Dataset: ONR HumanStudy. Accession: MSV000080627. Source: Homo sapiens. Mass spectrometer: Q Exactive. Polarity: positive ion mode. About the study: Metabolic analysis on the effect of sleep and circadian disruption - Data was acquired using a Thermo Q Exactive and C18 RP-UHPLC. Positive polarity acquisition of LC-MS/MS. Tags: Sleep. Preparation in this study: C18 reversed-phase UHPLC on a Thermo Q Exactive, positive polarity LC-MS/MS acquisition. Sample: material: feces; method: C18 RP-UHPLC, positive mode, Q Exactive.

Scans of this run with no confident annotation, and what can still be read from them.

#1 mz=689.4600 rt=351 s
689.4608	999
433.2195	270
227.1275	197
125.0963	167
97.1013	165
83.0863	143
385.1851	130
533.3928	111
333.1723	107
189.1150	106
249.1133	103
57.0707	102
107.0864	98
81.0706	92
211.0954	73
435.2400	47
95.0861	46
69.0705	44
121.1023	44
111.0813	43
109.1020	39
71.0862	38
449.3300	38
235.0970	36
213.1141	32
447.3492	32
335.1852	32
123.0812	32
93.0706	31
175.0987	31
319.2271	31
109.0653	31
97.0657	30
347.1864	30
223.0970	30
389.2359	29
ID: Low-mass fragments fit 111.0813 C7H11O+, 109.1020 C8H13+, 107.0864 C8H11+, 97.1013 C7H13+, 97.0657 C6H9O+, 95.0861 C7H11+, 93.0706 C7H9+, 83.0863 C6H11+, 81.0706 C6H9+, 71.0862 C5H11+, 69.0705 C5H9+, 57.0707 C4H9+.

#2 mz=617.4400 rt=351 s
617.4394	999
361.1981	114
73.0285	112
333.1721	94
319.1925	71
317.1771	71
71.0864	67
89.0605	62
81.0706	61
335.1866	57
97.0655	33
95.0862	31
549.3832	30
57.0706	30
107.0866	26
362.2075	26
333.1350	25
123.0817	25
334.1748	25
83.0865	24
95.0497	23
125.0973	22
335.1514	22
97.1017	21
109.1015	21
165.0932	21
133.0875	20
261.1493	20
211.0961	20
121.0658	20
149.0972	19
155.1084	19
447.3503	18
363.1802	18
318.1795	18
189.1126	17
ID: Low-mass fragments fit 121.0658 C8H9O+, 109.1015 C8H13+, 107.0866 C8H11+, 97.1017 C7H13+, 97.0655 C6H9O+, 95.0862 C7H11+, 89.0605 C4H9O2+, 83.0865 C6H11+, 81.0706 C6H9+, 73.0285 C3H5O2+, 71.0864 C5H11+, 57.0706 C4H9+.

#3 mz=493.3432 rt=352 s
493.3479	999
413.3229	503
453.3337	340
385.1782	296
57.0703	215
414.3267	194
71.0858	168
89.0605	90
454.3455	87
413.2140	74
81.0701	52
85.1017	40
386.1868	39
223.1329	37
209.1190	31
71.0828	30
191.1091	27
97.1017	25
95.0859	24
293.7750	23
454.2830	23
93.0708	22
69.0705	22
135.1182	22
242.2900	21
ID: Low-mass fragments fit 89.0605 C4H9O2+, 85.1017 C6H13+, 81.0701 C6H9+, 71.0858 C5H11+, 57.0703 C4H9+.

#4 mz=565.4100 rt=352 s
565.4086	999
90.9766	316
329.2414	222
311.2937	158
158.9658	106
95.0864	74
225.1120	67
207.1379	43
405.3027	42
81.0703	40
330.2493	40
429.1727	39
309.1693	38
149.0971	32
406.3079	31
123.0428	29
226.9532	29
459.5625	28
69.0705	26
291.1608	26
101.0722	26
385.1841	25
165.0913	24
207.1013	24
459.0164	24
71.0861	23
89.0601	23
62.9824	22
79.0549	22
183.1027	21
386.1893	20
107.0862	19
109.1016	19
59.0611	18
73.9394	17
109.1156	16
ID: Low-mass fragments fit 109.1016 C8H13+, 107.0862 C8H11+, 95.0864 C7H11+, 89.0601 C4H9O2+, 81.0703 C6H9+, 79.0549 C6H7+, 71.0861 C5H11+, 69.0705 C5H9+, 59.0611 C2H7N2+.

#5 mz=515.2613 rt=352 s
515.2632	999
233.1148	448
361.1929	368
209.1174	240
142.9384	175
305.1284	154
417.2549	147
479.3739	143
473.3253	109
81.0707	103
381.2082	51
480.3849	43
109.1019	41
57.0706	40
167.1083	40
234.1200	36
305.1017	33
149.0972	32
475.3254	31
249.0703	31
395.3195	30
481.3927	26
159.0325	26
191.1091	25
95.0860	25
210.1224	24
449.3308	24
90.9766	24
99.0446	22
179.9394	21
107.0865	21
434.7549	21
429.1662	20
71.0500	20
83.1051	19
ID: Low-mass fragments fit 109.1019 C8H13+, 95.0860 C7H11+, 81.0707 C6H9+, 57.0706 C4H9+.

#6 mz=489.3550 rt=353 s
233.1145	999	C12H18NaO3+
489.3548	296	precursor
361.1924	172
234.1179	139
417.2551	90
473.3170	62
305.1290	60
ID: Likely formula C28H50O5 ([M+Na]+, ion C28H50NaO5+).

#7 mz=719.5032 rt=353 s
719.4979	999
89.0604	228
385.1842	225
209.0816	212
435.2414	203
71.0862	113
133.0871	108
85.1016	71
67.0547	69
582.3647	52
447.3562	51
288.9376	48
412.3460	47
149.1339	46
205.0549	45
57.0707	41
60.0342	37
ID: Low-mass fragments fit 89.0604 C4H9O2+, 85.1016 C6H13+, 71.0862 C5H11+, 67.0547 C5H7+, 57.0707 C4H9+.

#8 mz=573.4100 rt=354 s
101.0710	999
317.1714	616	C17H26NaO4+
573.4117	603	precursor
89.0597	271
59.0608	270
73.0286	261	C3H5O2+
71.0863	204	C5H11+
81.0704	151	C6H9+
318.1787	123
319.1901	90
57.0706	90	C4H9+
133.0870	85
85.1018	79	C6H13+
87.0445	73	C4H7O2+
95.0498	69	C6H7O+
209.1184	68	C12H17O3+
109.1019	63	C8H13+
291.2336	63	C19H31O2+
247.2092	61
319.1538	61	C16H24NaO5+
149.0983	60
507.3562	60
303.1597	58	C18H23O4+
95.0863	52	C7H11+
109.0660	50	C7H9O+
135.1176	48	C10H15+
335.9100	46
99.0446	44	C5H7O2+
83.0863	44	C6H11+
191.1081	43	C12H15O2+
121.0665	42
353.3686	42
121.1032	42
111.0819	41
334.1654	41
ID: Likely formula C33H58O6 ([M+Na]+, ion C33H58NaO6+). A better scan would help confirm this.
